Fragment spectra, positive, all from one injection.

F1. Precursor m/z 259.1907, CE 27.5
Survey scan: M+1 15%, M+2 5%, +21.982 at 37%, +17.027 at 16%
strong (>30%): 129.055 [C6H9O3+] 101.060 [C5H9O2+] 111.045 [C6H7O2+] 129.019 147.065 [C6H11O4+]
medium (5-30%): 185.118 [C10H17O3+ (C4H10O lost)] 171.102 [C9H15O3+ (C5H12O lost)] 57.071 [C4H9+] 245.175 [C13H25O4+ (CH2 lost)] 189.112 [C9H17O4+ (C5H10 lost)]
ID: Ion C14H27O4+, likely [M+H]+ of C14H26O4; structure open. Likely class: Fatty Acyls. tR 21.5 min.
Ranked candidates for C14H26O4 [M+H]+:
  0.30 Diisobutyl adipate, CC(C)COC(=O)CCCCC(=O)OCC(C)C
  0.21 dibutyladipate, CCCCOC(=O)CCCCC(=O)OCCCC
  0.49 something else

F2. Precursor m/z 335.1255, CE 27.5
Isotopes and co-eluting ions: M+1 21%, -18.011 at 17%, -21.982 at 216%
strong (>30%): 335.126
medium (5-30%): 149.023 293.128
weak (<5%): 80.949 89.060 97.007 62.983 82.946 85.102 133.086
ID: The ion is C19H20NaO4+. Another ion of the same compound would help confirm this. tR 21.6 min.

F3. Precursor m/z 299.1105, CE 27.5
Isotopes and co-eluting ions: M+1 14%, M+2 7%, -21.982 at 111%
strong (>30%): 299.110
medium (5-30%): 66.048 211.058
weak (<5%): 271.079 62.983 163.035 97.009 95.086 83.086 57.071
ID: The ion is C12H20NaO7+. This scan alone may not settle the call. tR 21.5 min.

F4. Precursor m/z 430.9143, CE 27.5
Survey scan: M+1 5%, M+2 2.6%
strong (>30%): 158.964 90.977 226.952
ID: Probably not a sample metabolite as such: salt cluster ion, C6H6O12Na7+. tR 21.6 min.

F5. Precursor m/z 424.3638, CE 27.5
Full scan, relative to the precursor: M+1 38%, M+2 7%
strong (>30%): 89.060 133.086 239.149 [C10H23O6+]
medium (5-30%): 97.006 177.112 149.117 [C7H17O3+] 151.097 [C6H15O4+] 82.945 195.123 [C8H19O5+] 90.977
ID: Likely Laureth-5, CCCCCCCCCCCCOCCOCCOCCOCCOCCO or a close isomer (C22H46O6, [M+NH4]+). Likely class: Organooxygen compounds. tR 21.5 min.
Ranked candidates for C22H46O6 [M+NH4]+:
  0.47 Laureth-5, CCCCCCCCCCCCOCCOCCOCCOCCOCCO
  0.17 CCCCCCCCCCC(C)OCCOCCOCCOCCOCCO
  0.09 CCCCCCCCCC(CC)OCCOCCOCCOCCOCCO
  0.04 CCCCCCCC(CCCC)OCCOCCOCCOCCOCCO
  0.23 something else

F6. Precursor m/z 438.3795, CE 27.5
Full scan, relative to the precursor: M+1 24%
strong (>30%): 133.086 89.060 239.149 [C10H23O6+]
medium (5-30%): 151.097 [C6H15O4+] 97.008 149.118 [C7H17O3+] 177.112 80.948 90.977 107.071 [C4H11O3+]
ID: Ion C23H52NO6+, likely [M+NH4]+ of C23H48O6; structure open. Likely class: Organooxygen compounds. tR 21.6 min.
Ranked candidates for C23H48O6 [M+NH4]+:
  0.13 2-[2-[2-[2-(2-tridecoxyethoxy)ethoxy]ethoxy]ethoxy]ethanol, CCCCCCCCCCCCCOCCOCCOCCOCCOCCO
  0.08 CCCCCCCCCCCC(C)OCCOCCOCCOCCOCCO (in silico)
  0.03 CCCCCCCC(CCCCC)OCCOCCOCCOCCOCCO
  0.76 something else

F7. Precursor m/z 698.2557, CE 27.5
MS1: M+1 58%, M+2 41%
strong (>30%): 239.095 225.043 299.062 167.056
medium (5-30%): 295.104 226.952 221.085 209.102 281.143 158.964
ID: Likely siloxane background ion. tR 21.5 min.

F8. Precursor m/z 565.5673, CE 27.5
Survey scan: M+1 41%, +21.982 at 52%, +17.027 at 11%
strong (>30%): 282.280 [C18H36NO+] 310.311 [C20H40NO+] 299.306 [C18H39N2O+] 309.327 [C20H41N2+] 281.295 [C18H37N2+] 327.337 [C20H43N2O+]
medium (5-30%): 216.923 97.008
weak (<5%): 218.920 243.941
ID: Likely N-[2-(hexadecanoylamino)ethyl]octadecanamide, CCCCCCCCCCCCCCCCCC(=O)NCCNC(=O)CCCCCCCCCCCCCCC or a close isomer (C36H72N2O2, [M+H]+). Likely class: Fatty Acyls. tR 21.6 min.
Ranked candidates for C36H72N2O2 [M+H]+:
  0.73 N-[2-(hexadecanoylamino)ethyl]octadecanamide, CCCCCCCCCCCCCCCCCC(=O)NCCNC(=O)CCCCCCCCCCCCCCC
  0.27 something else

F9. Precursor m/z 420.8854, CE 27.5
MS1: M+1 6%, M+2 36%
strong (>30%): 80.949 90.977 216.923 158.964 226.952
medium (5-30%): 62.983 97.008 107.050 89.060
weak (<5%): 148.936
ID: Likely inorganic or metal-containing ion. tR 21.5 min.

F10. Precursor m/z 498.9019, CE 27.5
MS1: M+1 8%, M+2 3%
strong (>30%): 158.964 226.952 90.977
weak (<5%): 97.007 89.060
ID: Probably not a sample metabolite as such: salt cluster ion, C7H3O10F6Na6+. tR 21.6 min.

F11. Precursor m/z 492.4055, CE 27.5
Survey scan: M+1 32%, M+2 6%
strong (>30%): 102.128
medium (5-30%): 149.060 [C9H9O2+] 97.007 107.050 [C7H7O+]
weak (<5%): 60.082 304.179 435.406 204.902 88.979 57.071
ID: Best ion formula, uncertain: C30H54NO4+. tR 21.6 min.

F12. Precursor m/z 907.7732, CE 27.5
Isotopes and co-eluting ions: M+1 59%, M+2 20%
strong (>30%): 907.774 [C57H104NaO6+ precursor] 625.518 [C39H70NaO4+] 603.535
medium (5-30%): 226.952 97.007 158.965 265.254 [C18H33O+] 95.086 [C7H11+]
weak (<5%): 90.977 100.864
ID: Ion C57H104NaO6+, likely [M+Na]+ of C57H104O6; structure open. Likely class: Glycerolipids. tR 21.6 min.

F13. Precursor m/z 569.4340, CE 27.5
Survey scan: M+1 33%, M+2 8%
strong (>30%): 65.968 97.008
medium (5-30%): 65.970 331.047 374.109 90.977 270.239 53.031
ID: The ion is C35H62KO3+. Another ion of the same compound would help confirm this. Much of the strong signal is not assigned to this ion. tR 21.5 min.

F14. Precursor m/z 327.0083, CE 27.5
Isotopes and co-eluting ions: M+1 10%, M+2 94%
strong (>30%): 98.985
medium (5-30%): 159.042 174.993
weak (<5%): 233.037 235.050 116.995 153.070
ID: Best ion formula, uncertain: C9H19Cl3O4P+. tR 21.6 min.

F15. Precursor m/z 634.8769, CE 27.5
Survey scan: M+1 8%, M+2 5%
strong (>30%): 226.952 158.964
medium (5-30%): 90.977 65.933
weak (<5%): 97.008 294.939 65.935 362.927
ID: Likely inorganic or metal-containing ion. tR 21.6 min.

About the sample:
Sample origin: Homo sapiens
Acquired on: Thermo Q Exactive Orbitrap
Study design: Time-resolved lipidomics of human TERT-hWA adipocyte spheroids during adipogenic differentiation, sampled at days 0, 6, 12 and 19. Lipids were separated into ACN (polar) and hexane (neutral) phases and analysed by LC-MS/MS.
Extract: ACN phase
Strain: TERT-hWA
Method: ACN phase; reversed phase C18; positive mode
Material: Adipocyte spheroids
Treatment: adipogenic differentiation cocktail
Time: day 0
Study: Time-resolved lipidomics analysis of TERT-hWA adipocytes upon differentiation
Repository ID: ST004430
